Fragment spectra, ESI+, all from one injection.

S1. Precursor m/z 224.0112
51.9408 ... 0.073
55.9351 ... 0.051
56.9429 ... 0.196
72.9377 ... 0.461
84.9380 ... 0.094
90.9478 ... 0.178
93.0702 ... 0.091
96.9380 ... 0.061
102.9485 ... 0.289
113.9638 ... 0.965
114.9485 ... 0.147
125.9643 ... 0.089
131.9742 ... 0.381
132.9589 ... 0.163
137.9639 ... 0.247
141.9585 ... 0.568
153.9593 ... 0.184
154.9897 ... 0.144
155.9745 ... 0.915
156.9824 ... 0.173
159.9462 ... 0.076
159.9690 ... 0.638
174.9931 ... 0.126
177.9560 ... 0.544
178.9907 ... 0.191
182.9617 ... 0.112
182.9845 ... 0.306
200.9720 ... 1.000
Reads as inorganic or metal-containing ion. RT = 11.4 min

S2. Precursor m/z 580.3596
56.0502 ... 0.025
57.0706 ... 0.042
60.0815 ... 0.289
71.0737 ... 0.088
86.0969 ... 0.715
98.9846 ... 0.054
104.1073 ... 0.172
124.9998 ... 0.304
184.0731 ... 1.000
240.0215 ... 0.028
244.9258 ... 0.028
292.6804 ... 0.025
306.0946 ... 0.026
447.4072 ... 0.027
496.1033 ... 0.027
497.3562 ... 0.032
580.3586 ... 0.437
C28H55NO9P+; most likely C28H54NO9P as [M+H]+. No structure assigned. Class: Glycerophospholipids. RT = 11.4 min.
Fragment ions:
580.3586 precursor
184.0731 C5H15NO4P+
124.9998 C2H6O4P+
104.1073 C5H14NO+
98.9846 H4O4P+
86.0969 C5H12N+
60.0815 C3H10N+
57.0706 C4H9+

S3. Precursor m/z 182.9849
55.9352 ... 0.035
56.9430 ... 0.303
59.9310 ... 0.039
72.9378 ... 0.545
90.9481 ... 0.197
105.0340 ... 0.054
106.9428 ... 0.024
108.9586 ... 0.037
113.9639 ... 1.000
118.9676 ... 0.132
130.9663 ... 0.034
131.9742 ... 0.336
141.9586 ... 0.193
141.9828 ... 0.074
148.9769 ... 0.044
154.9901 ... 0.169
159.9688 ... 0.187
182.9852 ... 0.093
Reads as inorganic or metal-containing ion. RT = 11.4 min

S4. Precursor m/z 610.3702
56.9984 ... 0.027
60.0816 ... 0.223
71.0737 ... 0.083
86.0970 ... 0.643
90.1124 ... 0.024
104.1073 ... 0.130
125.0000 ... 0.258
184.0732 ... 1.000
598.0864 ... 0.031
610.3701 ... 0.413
A weak lead: PC 21:1;O2, C29H56NO10P, [M+H]+. RT = 11.4 min.
Fragment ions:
610.3701 precursor
184.0732 C5H15NO4P+
125.0000 C2H6O4P+
104.1073 C5H14NO+
86.0970 C5H12N+
60.0816 C3H10N+

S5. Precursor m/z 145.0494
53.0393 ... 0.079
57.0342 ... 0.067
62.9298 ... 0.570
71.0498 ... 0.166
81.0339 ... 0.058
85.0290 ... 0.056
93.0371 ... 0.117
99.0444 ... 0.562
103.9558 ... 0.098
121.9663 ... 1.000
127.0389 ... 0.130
Ion formula C6H9O4+; adduct and structure open. Much of the strong signal is not assigned to this ion. RT = 11.4 min

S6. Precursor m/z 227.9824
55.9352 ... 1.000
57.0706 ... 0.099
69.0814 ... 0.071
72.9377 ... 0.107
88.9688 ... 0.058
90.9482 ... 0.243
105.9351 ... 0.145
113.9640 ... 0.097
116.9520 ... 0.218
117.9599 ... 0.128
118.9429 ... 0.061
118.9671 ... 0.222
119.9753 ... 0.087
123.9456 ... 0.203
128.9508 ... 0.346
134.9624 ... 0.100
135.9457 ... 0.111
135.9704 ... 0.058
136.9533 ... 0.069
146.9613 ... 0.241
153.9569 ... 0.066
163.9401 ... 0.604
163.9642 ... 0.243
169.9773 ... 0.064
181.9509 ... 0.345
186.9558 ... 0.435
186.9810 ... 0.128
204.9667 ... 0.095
Reads as inorganic or metal-containing ion. RT = 11.4 min

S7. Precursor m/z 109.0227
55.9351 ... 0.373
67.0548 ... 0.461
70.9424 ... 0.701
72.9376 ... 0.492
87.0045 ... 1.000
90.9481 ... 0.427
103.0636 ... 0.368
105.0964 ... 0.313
Reads as inorganic or metal-containing ion. This scan alone may not settle the call. RT = 11.4 min

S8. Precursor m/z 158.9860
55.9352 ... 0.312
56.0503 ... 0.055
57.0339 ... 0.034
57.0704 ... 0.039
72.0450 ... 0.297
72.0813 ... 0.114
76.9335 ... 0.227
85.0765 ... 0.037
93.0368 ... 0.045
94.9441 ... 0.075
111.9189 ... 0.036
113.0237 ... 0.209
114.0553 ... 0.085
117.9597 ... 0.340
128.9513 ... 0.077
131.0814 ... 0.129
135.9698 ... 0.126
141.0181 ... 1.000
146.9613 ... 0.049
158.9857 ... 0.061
No formula scored well. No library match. RT = 11.4 min

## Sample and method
Organism: Mus musculus
Mass spectrometer: Q Exactive
Preparation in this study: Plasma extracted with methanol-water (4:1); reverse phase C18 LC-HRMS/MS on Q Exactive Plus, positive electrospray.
Sample: extract: methanol-water (4:1); treatment: prebiotic; strain: C57Bl/6j; method: C18 positive, Q Exactive Plus; health: healthy; material: blood plasma
Title: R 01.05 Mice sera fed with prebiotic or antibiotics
